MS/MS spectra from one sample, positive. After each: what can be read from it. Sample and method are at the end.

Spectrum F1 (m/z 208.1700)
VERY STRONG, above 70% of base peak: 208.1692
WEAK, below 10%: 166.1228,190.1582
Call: C13H22NO+; most likely C13H21NO as [M+H]+. No structure assigned. Confidence 0.84. RT = 5024 s.
Annotated peaks: 166.1228 C10H16NO+ (loss of C3H6); 190.1582 C13H20N+ (loss of H2O); 208.1692 precursor

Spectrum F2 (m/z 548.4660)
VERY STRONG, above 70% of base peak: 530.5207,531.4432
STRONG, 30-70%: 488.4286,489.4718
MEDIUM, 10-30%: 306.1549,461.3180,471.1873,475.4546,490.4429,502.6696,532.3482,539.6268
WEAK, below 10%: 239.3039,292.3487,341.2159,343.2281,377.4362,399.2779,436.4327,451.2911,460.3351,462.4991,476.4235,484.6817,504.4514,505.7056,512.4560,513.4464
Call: Tentative composition C34H62NO4+. RT = 5068 s

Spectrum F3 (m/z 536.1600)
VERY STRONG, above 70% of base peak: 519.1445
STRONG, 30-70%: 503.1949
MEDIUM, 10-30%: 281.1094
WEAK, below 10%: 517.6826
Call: Reads as siloxane background ion. A better scan would help confirm this. Confidence 0.93. RT = 5122 s

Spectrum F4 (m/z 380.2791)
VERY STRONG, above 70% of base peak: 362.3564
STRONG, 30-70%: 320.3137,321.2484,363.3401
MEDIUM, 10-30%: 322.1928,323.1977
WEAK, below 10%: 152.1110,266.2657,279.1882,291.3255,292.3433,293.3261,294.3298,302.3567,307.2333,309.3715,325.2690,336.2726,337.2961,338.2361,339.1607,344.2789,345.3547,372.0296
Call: Tentative composition C22H38NO4+. Some main peaks are unassigned, so the spectrum may be mixed. RT = 5010 s

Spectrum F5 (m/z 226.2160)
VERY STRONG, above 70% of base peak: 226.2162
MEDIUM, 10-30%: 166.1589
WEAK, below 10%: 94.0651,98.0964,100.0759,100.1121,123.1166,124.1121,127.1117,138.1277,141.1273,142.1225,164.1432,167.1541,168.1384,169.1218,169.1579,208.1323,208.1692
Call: C14H28NO+; most likely C14H27NO as [M+H]+. No structure assigned. Confidence 0.86. RT = 5024 s.
Annotated peaks: 94.0651 C6H8N+; 98.0964 C6H12N+; 100.0759 C5H10NO+; 100.1121 C6H14N+; 123.1166 C9H15+; 124.1121 C8H14N+; 127.1117 C8H15O+ (loss of C6H13N); 138.1277 C9H16N+ (loss of C5H12O); 141.1273 C9H17O+ (loss of C5H11N); 142.1225 C8H16NO+ (loss of C6H12); 164.1432 C11H18N+ (loss of C3H10O); 166.1589 C11H20N+ (loss of C3H8O); 168.1384 C10H18NO+ (loss of C4H10); 226.2162 precursor

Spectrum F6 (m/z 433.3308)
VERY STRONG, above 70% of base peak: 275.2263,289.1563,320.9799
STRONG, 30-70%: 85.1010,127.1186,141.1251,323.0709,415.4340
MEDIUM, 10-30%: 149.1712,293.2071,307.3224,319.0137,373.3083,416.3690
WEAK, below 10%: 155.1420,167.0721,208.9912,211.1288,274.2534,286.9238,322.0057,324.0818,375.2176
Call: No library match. No formula scored well. Mass differences fit C2H4O2 to 373.3083. Small ions: 85.1010 C6H13+. RT = 5004 s

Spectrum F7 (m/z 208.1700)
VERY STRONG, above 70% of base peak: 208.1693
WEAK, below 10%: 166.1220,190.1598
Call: C13H22NO+; most likely C13H21NO as [M+H]+. No structure assigned. Confidence 0.84. RT = 5085 s.
Annotated peaks: 166.1220 C10H16NO+ (loss of C3H6); 190.1598 C13H20N+ (loss of H2O); 208.1693 precursor

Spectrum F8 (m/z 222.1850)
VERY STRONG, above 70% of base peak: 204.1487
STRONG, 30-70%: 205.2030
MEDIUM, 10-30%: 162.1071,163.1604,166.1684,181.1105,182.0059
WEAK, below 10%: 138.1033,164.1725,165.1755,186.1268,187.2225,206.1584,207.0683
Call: Tentative composition C14H24NO+. Some main peaks are unassigned, so the spectrum may be mixed. RT = 5042 s

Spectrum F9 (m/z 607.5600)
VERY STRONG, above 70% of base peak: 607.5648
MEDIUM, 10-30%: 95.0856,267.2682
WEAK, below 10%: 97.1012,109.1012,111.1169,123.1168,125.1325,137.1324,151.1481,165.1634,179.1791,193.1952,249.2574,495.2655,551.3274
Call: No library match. Candidate ion formulas, none certain: C39H75O4+ 0.29. Small ions: 165.1634 C12H21+, 151.1481 C11H19+, 137.1324 C10H17+, 125.1325 C9H17+, 123.1168 C9H15+, 111.1169 C8H15+, 109.1012 C8H13+, 97.1012 C7H13+, 95.0856 C7H11+. RT = 5049 s

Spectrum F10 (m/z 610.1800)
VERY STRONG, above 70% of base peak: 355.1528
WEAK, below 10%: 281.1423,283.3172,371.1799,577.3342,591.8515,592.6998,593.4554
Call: Reads as siloxane background ion. A better scan would help confirm this. Confidence 0.79. RT = 5100 s

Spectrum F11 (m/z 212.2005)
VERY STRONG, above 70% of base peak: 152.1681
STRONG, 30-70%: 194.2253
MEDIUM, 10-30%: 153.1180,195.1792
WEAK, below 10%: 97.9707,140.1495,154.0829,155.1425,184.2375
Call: Tentative composition C13H26NO+. Some main peaks are unassigned, so the spectrum may be mixed. RT = 5137 s

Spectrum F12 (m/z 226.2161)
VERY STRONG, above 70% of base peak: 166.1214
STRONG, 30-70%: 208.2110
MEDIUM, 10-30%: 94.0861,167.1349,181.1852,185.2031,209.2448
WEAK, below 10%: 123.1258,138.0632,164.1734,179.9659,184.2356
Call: The ion is C14H28NO+. A better scan would help confirm this. Some main peaks are unassigned, so the spectrum may be mixed. RT = 5086 s

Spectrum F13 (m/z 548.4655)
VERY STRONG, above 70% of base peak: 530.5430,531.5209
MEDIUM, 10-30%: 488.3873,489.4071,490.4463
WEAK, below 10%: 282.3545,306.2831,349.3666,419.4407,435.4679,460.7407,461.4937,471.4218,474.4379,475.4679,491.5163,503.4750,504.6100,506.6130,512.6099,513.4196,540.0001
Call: Tentative composition C34H62NO4+. A better scan would help confirm this. RT = 5129 s

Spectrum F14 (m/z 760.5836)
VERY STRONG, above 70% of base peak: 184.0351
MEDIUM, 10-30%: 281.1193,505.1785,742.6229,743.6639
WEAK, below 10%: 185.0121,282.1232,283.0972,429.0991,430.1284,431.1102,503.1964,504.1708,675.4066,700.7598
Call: A weak lead: PA 39:2, C42H79O8P, [M+NH4]+. Confidence 0.68. RT = 5045 s.
Annotated peaks: 184.0351 C8H8O5+•

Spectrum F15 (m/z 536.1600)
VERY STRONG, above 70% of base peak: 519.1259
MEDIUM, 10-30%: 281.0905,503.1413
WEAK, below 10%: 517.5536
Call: Reads as siloxane background ion. A better scan would help confirm this. Confidence 0.93. RT = 5061 s

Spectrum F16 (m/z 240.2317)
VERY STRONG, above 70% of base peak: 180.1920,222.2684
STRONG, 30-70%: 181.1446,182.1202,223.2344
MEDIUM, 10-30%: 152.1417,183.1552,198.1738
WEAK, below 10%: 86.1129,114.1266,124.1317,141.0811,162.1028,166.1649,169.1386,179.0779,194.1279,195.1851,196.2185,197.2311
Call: Tentative composition C15H30NO+. Some main peaks are unassigned, so the spectrum may be mixed. RT = 5087 s

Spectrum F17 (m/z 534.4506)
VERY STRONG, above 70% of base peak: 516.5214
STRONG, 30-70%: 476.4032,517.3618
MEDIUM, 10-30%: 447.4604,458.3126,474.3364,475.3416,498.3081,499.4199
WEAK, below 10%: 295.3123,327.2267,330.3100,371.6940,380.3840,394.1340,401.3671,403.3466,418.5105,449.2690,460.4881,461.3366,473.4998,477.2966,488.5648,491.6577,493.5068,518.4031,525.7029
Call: Tentative composition C33H60NO4+. RT = 5180 s

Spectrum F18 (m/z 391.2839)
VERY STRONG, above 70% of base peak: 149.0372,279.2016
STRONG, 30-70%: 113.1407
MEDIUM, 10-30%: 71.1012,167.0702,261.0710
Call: Tentative composition C24H39O4+. Some main peaks are unassigned, so the spectrum may be mixed. RT = 5180 s

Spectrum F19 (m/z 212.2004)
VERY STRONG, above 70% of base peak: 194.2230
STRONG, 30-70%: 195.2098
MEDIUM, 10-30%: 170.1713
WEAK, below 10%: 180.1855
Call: Tentative composition C13H26NO+. A better scan would help confirm this. Some main peaks are unassigned, so the spectrum may be mixed. RT = 5017 s

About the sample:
Organism: Mus musculus; MERS coronavirus
MS platform: LTQ Orbitrap Velos
Run details: treatment: icMERS-CoV MA1 infection, 5x10^6 pfu; material: lung; strain: C57BL/6J-hDPP4; dose: 5x10^6 pfu; time: day 4; method: lipidomics LC-MS/MS positive mode, LTQ Orbitrap Velos, HSS T3
Data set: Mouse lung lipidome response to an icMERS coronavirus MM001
